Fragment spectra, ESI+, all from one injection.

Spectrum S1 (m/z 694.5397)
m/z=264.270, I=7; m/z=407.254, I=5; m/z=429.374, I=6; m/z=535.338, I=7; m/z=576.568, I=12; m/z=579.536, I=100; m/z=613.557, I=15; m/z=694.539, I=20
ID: Ion formula probably C37H77NO8P+. Retention time: 7.4 min.

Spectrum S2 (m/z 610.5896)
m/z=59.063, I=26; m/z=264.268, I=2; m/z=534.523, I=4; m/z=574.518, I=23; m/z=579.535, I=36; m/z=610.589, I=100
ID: Likely inorganic or metal-containing ion. This scan alone may not settle the call. Estimated probability 0.78. Retention time: 7.1 min.

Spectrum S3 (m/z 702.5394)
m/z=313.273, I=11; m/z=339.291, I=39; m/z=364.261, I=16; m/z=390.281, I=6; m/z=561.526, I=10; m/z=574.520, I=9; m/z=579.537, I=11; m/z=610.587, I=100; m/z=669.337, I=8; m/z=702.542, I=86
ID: The ion is C39H77NO7P+. Retention time: 7.1 min.

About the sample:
Organism: Mus musculus
Time: 10.4 months of age
Material: plasma
Treatment: western diet (maternal)
Method: QTOF positive mode
Project: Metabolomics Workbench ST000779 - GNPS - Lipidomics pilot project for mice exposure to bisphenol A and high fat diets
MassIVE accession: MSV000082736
